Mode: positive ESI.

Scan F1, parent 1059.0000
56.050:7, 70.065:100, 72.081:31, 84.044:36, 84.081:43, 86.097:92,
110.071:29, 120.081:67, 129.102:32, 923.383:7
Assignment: Fragments with one fitting formula: 129.102 C6H13N2O+, 120.081 C8H10N+, 110.071 C5H8N3+, 86.097 C5H12N+, 84.081 C5H10N+, 84.044 C4H6NO+, 72.081 C4H10N+, 70.065 C4H8N+. Often a marker: 120.081 (phenylalanine immonium), 110.071 (histidine immonium), 86.097 (leucine or isoleucine immonium); isomers are possible. No confident formula. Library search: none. RT = 271 s

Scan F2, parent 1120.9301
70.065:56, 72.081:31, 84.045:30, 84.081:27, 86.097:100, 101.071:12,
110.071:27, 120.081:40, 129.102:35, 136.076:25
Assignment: Fragments with one fitting formula: 136.076 C8H10NO+, 129.102 C6H13N2O+, 120.081 C8H10N+, 110.071 C5H8N3+, 101.071 C4H9N2O+, 86.097 C5H12N+, 84.081 C5H10N+, 84.045 C4H6NO+, 72.081 C4H10N+, 70.065 C4H8N+. Often a marker: 136.076 (tyrosine immonium), 120.081 (phenylalanine immonium), 110.071 (histidine immonium); isomers are possible. No confident formula. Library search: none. RT = 301 s

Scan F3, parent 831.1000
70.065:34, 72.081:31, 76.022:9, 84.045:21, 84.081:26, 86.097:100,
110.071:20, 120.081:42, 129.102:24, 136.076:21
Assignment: Fragments with one fitting formula: 136.076 C8H10NO+, 129.102 C6H13N2O+, 120.081 C8H10N+, 110.071 C5H8N3+, 86.097 C5H12N+, 84.081 C5H10N+, 84.045 C4H6NO+, 72.081 C4H10N+, 70.065 C4H8N+. Often a marker: 136.076 (tyrosine immonium), 120.081 (phenylalanine immonium), 110.071 (histidine immonium); isomers are possible. No confident formula. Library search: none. RT = 307 s

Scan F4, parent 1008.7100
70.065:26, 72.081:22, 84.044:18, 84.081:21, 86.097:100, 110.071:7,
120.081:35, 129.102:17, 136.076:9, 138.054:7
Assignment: Fragments with one fitting formula: 136.076 C8H10NO+, 129.102 C6H13N2O+, 120.081 C8H10N+, 110.071 C5H8N3+, 86.097 C5H12N+, 84.081 C5H10N+, 84.044 C4H6NO+, 72.081 C4H10N+, 70.065 C4H8N+. Often a marker: 120.081 (phenylalanine immonium), 86.097 (leucine or isoleucine immonium), 84.081 (lysine or pipecolate immonium); isomers are possible. No confident formula. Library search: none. RT = 308 s

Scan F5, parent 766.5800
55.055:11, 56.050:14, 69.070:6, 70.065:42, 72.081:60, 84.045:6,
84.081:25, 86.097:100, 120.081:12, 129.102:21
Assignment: Fragments with one fitting formula: 129.102 C6H13N2O+, 120.081 C8H10N+, 86.097 C5H12N+, 84.081 C5H10N+, 84.045 C4H6NO+, 72.081 C4H10N+, 70.065 C4H8N+, 69.070 C5H9+. Often a marker: 86.097 (leucine or isoleucine immonium), 84.081 (lysine or pipecolate immonium), 70.065 (proline immonium); isomers are possible. No confident formula. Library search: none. RT = 323 s

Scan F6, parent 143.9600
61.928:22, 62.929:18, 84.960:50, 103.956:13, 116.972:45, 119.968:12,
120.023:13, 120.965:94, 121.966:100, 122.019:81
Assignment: Reads as inorganic or metal-containing ion. (p = 0.80). RT = 348 s

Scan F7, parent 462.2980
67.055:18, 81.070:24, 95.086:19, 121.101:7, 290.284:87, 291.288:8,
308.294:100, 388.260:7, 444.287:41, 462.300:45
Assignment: Probably LPE O-18:3, C23H44NO6P, as [M+H]+. (p = 0.84). RT = 369 s.
Peak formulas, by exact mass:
- 462.300 C23H45NO6P+ (precursor)
- 444.287 C23H43NO5P+ (H2O lost)
- 388.260 C20H39NO4P+ (C3H6O2 lost)
- 308.294 C20H38NO+
- 290.284 C20H36N+
- 121.101 C9H13+
- 95.086 C7H11+
- 81.070 C6H9+
- 67.055 C5H7+

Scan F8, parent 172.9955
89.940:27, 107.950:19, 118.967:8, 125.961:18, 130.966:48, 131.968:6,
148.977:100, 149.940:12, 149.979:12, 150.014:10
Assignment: Reads as inorganic or metal-containing ion. (p = 0.80). RT = 378 s

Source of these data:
Sample origin: Mus musculus
Acquired on: Q Exactive
Preparation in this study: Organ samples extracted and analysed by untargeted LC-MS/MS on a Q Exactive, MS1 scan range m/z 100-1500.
This injection: sex: female
Data set: ABX 3D Mouse Plates 22-28
MassIVE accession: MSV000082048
